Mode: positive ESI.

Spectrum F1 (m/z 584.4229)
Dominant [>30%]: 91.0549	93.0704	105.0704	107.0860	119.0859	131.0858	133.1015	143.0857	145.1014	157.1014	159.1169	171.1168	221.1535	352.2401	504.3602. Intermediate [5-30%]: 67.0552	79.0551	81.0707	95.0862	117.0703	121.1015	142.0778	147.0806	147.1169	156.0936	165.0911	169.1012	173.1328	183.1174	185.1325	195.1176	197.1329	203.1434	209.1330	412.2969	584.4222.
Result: Fragments with one fitting formula: 173.1328 C13H17+, 171.1168 C13H15+, 169.1012 C13H13+, 159.1169 C12H15+, 157.1014 C12H13+, 147.1169 C11H15+, 145.1014 C11H13+, 143.0857 C11H11+, 133.1015 C10H13+, 131.0858 C10H11+, 121.1015 C9H13+, 119.0859 C9H11+, 117.0703 C9H9+, 107.0860 C8H11+, 105.0704 C8H9+, 95.0862 C7H11+, 93.0704 C7H9+, 91.0549 C7H7+, 81.0707 C6H9+, 79.0551 C6H7+. Ranked ion formulas (unconfirmed): C36H59NO3P+ (score 0.15, explains 100%). CE 27.5.

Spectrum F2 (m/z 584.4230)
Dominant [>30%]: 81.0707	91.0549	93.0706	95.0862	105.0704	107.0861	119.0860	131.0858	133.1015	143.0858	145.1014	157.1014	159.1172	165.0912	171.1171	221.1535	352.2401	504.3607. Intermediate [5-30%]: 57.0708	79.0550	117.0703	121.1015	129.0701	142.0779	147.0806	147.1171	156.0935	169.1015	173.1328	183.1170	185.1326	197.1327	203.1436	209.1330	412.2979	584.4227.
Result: Fragments with one fitting formula: 173.1328 C13H17+, 171.1171 C13H15+, 169.1015 C13H13+, 159.1172 C12H15+, 157.1014 C12H13+, 147.1171 C11H15+, 145.1014 C11H13+, 143.0858 C11H11+, 133.1015 C10H13+, 131.0858 C10H11+, 129.0701 C10H9+, 121.1015 C9H13+, 119.0860 C9H11+, 117.0703 C9H9+, 107.0861 C8H11+, 105.0704 C8H9+, 95.0862 C7H11+, 93.0706 C7H9+, 91.0549 C7H7+, 81.0707 C6H9+, 79.0550 C6H7+. Ranked ion formulas (unconfirmed): C36H59NO3P+ (score 0.15, explains 100%). CE 27.5.

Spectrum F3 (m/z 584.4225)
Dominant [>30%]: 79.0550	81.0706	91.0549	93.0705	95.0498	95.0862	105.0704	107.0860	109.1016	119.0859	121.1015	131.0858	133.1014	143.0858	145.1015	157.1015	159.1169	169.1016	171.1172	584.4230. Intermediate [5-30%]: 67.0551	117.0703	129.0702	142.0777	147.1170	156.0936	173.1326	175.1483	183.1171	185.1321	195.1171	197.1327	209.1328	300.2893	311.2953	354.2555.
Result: Fragments with one fitting formula: 173.1326 C13H17+, 171.1172 C13H15+, 169.1016 C13H13+, 159.1169 C12H15+, 157.1015 C12H13+, 147.1170 C11H15+, 145.1015 C11H13+, 143.0858 C11H11+, 133.1014 C10H13+, 131.0858 C10H11+, 129.0702 C10H9+, 121.1015 C9H13+, 119.0859 C9H11+, 117.0703 C9H9+, 109.1016 C8H13+, 107.0860 C8H11+, 105.0704 C8H9+, 95.0862 C7H11+, 95.0498 C6H7O+, 93.0705 C7H9+, 91.0549 C7H7+, 81.0706 C6H9+, 79.0550 C6H7+. Ranked ion formulas (unconfirmed): C36H59NO3P+ (score 0.09, explains 100%). CE 27.5.

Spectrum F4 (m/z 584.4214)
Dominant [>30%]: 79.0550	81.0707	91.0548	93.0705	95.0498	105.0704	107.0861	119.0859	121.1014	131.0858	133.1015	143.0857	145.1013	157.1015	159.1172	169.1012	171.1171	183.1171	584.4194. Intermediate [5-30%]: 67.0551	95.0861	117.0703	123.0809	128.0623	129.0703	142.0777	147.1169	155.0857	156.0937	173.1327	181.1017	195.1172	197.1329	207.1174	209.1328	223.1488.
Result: Fragments with one fitting formula: 173.1327 C13H17+, 171.1171 C13H15+, 169.1012 C13H13+, 159.1172 C12H15+, 157.1015 C12H13+, 155.0857 C12H11+, 147.1169 C11H15+, 145.1013 C11H13+, 143.0857 C11H11+, 133.1015 C10H13+, 131.0858 C10H11+, 129.0703 C10H9+, 123.0809 C8H11O+, 121.1014 C9H13+, 119.0859 C9H11+, 117.0703 C9H9+, 107.0861 C8H11+, 105.0704 C8H9+, 95.0861 C7H11+, 95.0498 C6H7O+, 93.0705 C7H9+, 91.0548 C7H7+, 81.0707 C6H9+, 79.0550 C6H7+. Ranked ion formulas (unconfirmed): C38H54N3O2+ (score 0.31, explains 100%). CE 27.5.

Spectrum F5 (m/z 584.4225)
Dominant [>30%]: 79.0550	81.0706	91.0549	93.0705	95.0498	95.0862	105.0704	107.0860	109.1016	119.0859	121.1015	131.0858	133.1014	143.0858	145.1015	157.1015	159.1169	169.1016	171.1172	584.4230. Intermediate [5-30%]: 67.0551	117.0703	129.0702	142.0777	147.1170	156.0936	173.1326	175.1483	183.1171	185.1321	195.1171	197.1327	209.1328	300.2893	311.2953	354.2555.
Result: Fragments with one fitting formula: 173.1326 C13H17+, 171.1172 C13H15+, 169.1016 C13H13+, 159.1169 C12H15+, 157.1015 C12H13+, 147.1170 C11H15+, 145.1015 C11H13+, 143.0858 C11H11+, 133.1014 C10H13+, 131.0858 C10H11+, 129.0702 C10H9+, 121.1015 C9H13+, 119.0859 C9H11+, 117.0703 C9H9+, 109.1016 C8H13+, 107.0860 C8H11+, 105.0704 C8H9+, 95.0862 C7H11+, 95.0498 C6H7O+, 93.0705 C7H9+, 91.0549 C7H7+, 81.0706 C6H9+, 79.0550 C6H7+. Ranked ion formulas (unconfirmed): C36H59NO3P+ (score 0.09, explains 100%). CE 27.5.

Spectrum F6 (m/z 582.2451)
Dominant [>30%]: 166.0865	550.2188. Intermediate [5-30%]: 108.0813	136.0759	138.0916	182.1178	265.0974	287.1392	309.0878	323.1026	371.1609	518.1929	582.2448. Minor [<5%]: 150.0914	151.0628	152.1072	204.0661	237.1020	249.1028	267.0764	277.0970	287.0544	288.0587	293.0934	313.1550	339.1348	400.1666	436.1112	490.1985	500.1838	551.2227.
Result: Neutral losses: CH4O to 550.2188. Fragments with one fitting formula: 138.0916 C8H12NO+, 136.0759 C8H10NO+, 108.0813 C7H10N+. Ranked ion formulas (unconfirmed): C30H36N3O9+ (score 0.24, explains 93%). CE 27.5.

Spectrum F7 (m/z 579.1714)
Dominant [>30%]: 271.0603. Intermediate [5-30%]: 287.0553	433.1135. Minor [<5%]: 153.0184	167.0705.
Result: [M+H]+ of C27H30O14; probably Kaempferitrin, CC1OC(Oc2cc(O)c3c(=O)c(OC4OC(C)C(O)C(O)C4O)c(-c4ccc(O)cc4)oc3c2)C(O)C(O)C1O or a near isomer. Class: Flavonoids. CE 27.5.
Annotated peaks: 433.1135 C21H21O10+ | 287.0553 C15H11O6+ | 271.0603 C15H11O5+
Possible structures for C27H30O14 [M+H]+ (probability): Kaempferitrin, CC1OC(Oc2cc(O)c3c(=O)c(OC4OC(C)C(O)C(O)C4O)c(-c4ccc(O)cc4)oc3c2)C(O)C(O)C1O, p=6% | Isorhoifolin, CC1OC(OCC2OC(Oc3cc(O)c4c(=O)cc(-c5ccc(O)cc5)oc4c3)C(O)C(O)C2O)C(O)C(O)C1O, p=4% | Rhoifolin, CC1OC(OC2C(Oc3cc(O)c4c(=O)cc(-c5ccc(O)cc5)oc4c3)OC(CO)C(O)C2O)C(O)C(O)C1O, p=4% | not listed, p=86%

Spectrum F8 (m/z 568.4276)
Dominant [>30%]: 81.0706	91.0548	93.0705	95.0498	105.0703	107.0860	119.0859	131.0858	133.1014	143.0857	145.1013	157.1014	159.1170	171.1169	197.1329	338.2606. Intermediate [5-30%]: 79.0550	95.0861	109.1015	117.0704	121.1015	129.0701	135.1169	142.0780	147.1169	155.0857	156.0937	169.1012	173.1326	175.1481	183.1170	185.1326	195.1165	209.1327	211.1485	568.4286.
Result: Fragments with one fitting formula: 173.1326 C13H17+, 171.1169 C13H15+, 169.1012 C13H13+, 159.1170 C12H15+, 157.1014 C12H13+, 155.0857 C12H11+, 147.1169 C11H15+, 145.1013 C11H13+, 143.0857 C11H11+, 135.1169 C10H15+, 133.1014 C10H13+, 131.0858 C10H11+, 129.0701 C10H9+, 121.1015 C9H13+, 119.0859 C9H11+, 117.0704 C9H9+, 109.1015 C8H13+, 107.0860 C8H11+, 105.0703 C8H9+, 95.0861 C7H11+, 95.0498 C6H7O+, 93.0705 C7H9+, 91.0548 C7H7+, 81.0706 C6H9+, 79.0550 C6H7+. Ranked ion formulas (unconfirmed): C36H59NO2P+ (score 0.14, explains 100%). CE 27.5.

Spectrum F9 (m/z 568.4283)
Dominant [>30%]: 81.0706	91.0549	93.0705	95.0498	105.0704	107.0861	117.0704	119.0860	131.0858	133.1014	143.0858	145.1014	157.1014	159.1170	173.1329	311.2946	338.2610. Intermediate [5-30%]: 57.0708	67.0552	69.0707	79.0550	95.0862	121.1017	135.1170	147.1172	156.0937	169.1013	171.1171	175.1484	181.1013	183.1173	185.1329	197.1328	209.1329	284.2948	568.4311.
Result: Fragments with one fitting formula: 173.1329 C13H17+, 171.1171 C13H15+, 169.1013 C13H13+, 159.1170 C12H15+, 157.1014 C12H13+, 147.1172 C11H15+, 145.1014 C11H13+, 143.0858 C11H11+, 135.1170 C10H15+, 133.1014 C10H13+, 131.0858 C10H11+, 121.1017 C9H13+, 119.0860 C9H11+, 117.0704 C9H9+, 107.0861 C8H11+, 105.0704 C8H9+, 95.0862 C7H11+, 95.0498 C6H7O+, 93.0705 C7H9+, 91.0549 C7H7+, 81.0706 C6H9+, 79.0550 C6H7+. Ranked ion formulas (unconfirmed): C36H59NO2P+ (score 0.15, explains 100%). CE 27.5.

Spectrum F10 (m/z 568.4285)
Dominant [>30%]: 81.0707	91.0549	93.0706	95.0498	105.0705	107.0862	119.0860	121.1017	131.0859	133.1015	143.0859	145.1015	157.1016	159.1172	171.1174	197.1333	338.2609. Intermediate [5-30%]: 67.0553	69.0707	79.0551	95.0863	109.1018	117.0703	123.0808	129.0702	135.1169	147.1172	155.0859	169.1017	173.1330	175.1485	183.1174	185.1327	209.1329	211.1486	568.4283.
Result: Fragments with one fitting formula: 173.1330 C13H17+, 171.1174 C13H15+, 169.1017 C13H13+, 159.1172 C12H15+, 157.1016 C12H13+, 155.0859 C12H11+, 147.1172 C11H15+, 145.1015 C11H13+, 143.0859 C11H11+, 135.1169 C10H15+, 133.1015 C10H13+, 131.0859 C10H11+, 129.0702 C10H9+, 123.0808 C8H11O+, 121.1017 C9H13+, 119.0860 C9H11+, 117.0703 C9H9+, 109.1018 C8H13+, 107.0862 C8H11+, 105.0705 C8H9+, 95.0863 C7H11+, 95.0498 C6H7O+, 93.0706 C7H9+, 91.0549 C7H7+, 81.0707 C6H9+, 79.0551 C6H7+. Ranked ion formulas (unconfirmed): C36H59NO2P+ (score 0.14, explains 100%). CE 27.5.

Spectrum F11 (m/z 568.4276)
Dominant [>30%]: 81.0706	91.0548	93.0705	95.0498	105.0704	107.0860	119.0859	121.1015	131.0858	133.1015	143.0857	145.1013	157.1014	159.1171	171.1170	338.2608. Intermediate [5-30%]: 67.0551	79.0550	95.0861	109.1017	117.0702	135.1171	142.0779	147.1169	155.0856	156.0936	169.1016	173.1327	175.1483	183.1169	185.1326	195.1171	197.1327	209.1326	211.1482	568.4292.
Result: Fragments with one fitting formula: 173.1327 C13H17+, 171.1170 C13H15+, 169.1016 C13H13+, 159.1171 C12H15+, 157.1014 C12H13+, 155.0856 C12H11+, 147.1169 C11H15+, 145.1013 C11H13+, 143.0857 C11H11+, 135.1171 C10H15+, 133.1015 C10H13+, 131.0858 C10H11+, 121.1015 C9H13+, 119.0859 C9H11+, 117.0702 C9H9+, 109.1017 C8H13+, 107.0860 C8H11+, 105.0704 C8H9+, 95.0861 C7H11+, 95.0498 C6H7O+, 93.0705 C7H9+, 91.0548 C7H7+, 81.0706 C6H9+, 79.0550 C6H7+. Ranked ion formulas (unconfirmed): C36H59NO2P+ (score 0.12, explains 100%). CE 27.5.

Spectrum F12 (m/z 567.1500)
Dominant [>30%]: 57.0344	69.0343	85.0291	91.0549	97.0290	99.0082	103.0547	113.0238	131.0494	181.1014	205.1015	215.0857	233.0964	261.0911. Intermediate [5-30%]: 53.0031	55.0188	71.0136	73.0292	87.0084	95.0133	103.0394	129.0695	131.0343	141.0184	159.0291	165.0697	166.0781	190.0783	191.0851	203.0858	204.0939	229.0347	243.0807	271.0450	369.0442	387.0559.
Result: Ranked ion formulas (unconfirmed): C29H27O12+ (score 0.70, explains 95%). Top candidate: [M+H]+ of C29H26O12. Assuming C29H27O12+: main product ions: 387.0559 C15H15O12+, 271.0450 C11H11O8+, 261.0911 C18H13O2+, 243.0807 C18H11O+, 233.0964 C17H13O+, 229.0347 C9H9O7+, 215.0857 C17H11+, 205.1015 C16H13+, 203.0858 C16H11+, 191.0851 C15H11+, 181.1014 C14H13+, 165.0697 C13H9+, 159.0291 C6H7O5+, 141.0184 C6H5O4+, 131.0494 C9H7O+, 131.0343 C5H7O4+, 129.0695 C10H9+, 113.0238 C5H5O3+, 103.0547 C8H7+, 103.0394 C4H7O3+, 99.0082 C4H3O3+, 97.0290 C5H5O2+, 95.0133 C5H3O2+, 91.0549 C7H7+, 87.0084 C3H3O3+, 85.0291 C4H5O2+, 73.0292 C3H5O2+, 71.0136 C3H3O2+, 69.0343 C4H5O+, 57.0344 C3H5O+, 55.0188 C3H3O+, 53.0031 C3HO+. CE 27.5.

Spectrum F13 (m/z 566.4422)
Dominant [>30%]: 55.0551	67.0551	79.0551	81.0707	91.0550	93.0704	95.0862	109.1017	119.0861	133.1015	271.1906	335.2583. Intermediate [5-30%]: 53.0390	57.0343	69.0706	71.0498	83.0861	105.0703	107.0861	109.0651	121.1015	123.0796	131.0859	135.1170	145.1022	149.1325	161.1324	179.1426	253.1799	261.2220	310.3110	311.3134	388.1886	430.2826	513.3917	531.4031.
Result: Best ion formula, uncertain: C33H60NO6+. CE 27.5.
Annotated peaks: 335.2583 C21H35O3+ | 310.3110 C20H40NO+ | 271.1906 C15H27O4+ | 261.2220 C18H29O+ | 253.1799 C15H25O3+ | 161.1324 C12H17+ | 149.1325 C11H17+ | 145.1022 C11H13+ | 135.1170 C10H15+ | 133.1015 C10H13+ | 131.0859 C10H11+ | 121.1015 C9H13+ | 119.0861 C9H11+ | 109.1017 C8H13+ | 109.0651 C7H9O+ | 107.0861 C8H11+ | 105.0703 C8H9+ | 95.0862 C7H11+ | 93.0704 C7H9+ | 91.0550 C7H7+ | 83.0861 C6H11+ | 81.0707 C6H9+ | 79.0551 C6H7+ | 71.0498 C4H7O+ | 69.0706 C5H9+ | 67.0551 C5H7+ | 57.0343 C3H5O+ | 55.0551 C4H7+ | 53.0390 C4H5+

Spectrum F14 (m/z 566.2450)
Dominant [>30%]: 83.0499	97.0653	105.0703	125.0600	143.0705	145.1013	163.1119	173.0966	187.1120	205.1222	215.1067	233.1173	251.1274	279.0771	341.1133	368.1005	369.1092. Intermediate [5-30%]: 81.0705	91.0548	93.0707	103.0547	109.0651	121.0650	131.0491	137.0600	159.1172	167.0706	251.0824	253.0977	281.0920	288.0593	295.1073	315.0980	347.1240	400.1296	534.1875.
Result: Ion formula C24H40NO14+; adduct and structure open. CE 27.5.
Annotated peaks: 233.1173 C14H17O3+ | 215.1067 C14H15O2+ | 205.1222 C13H17O2+ | 187.1120 C13H15O+ | 173.0966 C12H13O+ | 167.0706 C9H11O3+ | 163.1119 C11H15O+ | 159.1172 C12H15+ | 145.1013 C11H13+ | 143.0705 C7H11O3+ | 137.0600 C8H9O2+ | 131.0491 C9H7O+ | 125.0600 C7H9O2+ | 121.0650 C8H9O+ | 109.0651 C7H9O+ | 105.0703 C8H9+ | 103.0547 C8H7+ | 97.0653 C6H9O+ | 93.0707 C7H9+ | 91.0548 C7H7+ | 83.0499 C5H7O+ | 81.0705 C6H9+

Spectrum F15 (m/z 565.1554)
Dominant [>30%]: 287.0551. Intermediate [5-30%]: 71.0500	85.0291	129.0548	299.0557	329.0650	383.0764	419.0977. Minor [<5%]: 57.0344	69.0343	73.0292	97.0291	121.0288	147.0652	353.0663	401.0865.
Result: [M+H]+ of C26H28O14; a weak lead is CC1OC(OC2C(Oc3c(-c4ccc(O)cc4)oc4cc(O)cc(O)c4c3=O)OCC(O)C2O)C(O)C(O)C1O or something close to it. CE 27.5.
Annotated peaks: 419.0977 C20H19O10+ | 383.0764 C20H15O8+ | 299.0557 C16H11O6+ | 287.0551 C15H11O6+ | 129.0548 C6H9O3+ | 121.0288 C7H5O2+ | 97.0291 C5H5O2+ | 85.0291 C4H5O2+ | 71.0500 C4H7O+ | 69.0343 C4H5O+ | 57.0344 C3H5O+
Possible structures for C26H28O14 [M+H]+ (probability): CC1OC(OC2C(Oc3c(-c4ccc(O)cc4)oc4cc(O)cc(O)c4c3=O)OCC(O)C2O)C(O)C(O)C1O, p=7% | Artabotryside B, CC1OC(OC2C(Oc3c(-c4ccc(O)cc4)oc4cc(O)cc(O)c4c3=O)OC(CO)C2O)C(O)C(O)C1O, p=4% | not listed, p=89%

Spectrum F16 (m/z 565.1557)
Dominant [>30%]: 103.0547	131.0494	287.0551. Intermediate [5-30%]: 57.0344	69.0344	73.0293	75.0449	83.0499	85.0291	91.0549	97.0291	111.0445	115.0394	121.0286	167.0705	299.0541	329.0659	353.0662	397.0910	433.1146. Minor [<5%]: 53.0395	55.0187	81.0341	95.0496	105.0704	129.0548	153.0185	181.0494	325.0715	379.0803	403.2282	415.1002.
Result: [M+H]+ of C26H28O14; a weak lead is Kaempferol 3-xylosyl-(1->2)-rhamnoside, CC1OC(Oc2c(-c3ccc(O)cc3)oc3cc(O)cc(O)c3c2=O)C(OC2OCC(O)C(O)C2O)C(O)C1O or something close to it. CE 27.5.
Annotated peaks: 433.1146 C21H21O10+ | 353.0662 C19H13O7+ | 329.0659 C17H13O7+ | 325.0715 C18H13O6+ | 287.0551 C15H11O6+ | 181.0494 C9H9O4+ | 167.0705 C9H11O3+ | 131.0494 C9H7O+ | 121.0286 C7H5O2+ | 115.0394 C5H7O3+ | 111.0445 C6H7O2+ | 103.0547 C8H7+ | 97.0291 C5H5O2+ | 91.0549 C7H7+ | 85.0291 C4H5O2+ | 83.0499 C5H7O+ | 75.0449 C3H7O2+ | 73.0293 C3H5O2+ | 69.0344 C4H5O+ | 57.0344 C3H5O+
Possible structures for C26H28O14 [M+H]+ (probability): Kaempferol 3-xylosyl-(1->2)-rhamnoside, CC1OC(Oc2c(-c3ccc(O)cc3)oc3cc(O)cc(O)c3c2=O)C(OC2OCC(O)C(O)C2O)C(O)C1O, p=41% | not listed, p=59%

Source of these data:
Source given for the study: Euonymus alatus
MS platform: Q Exactive
Dataset: Reference metabolome of Euonymus alatus, several tissues, redundant spectra removed
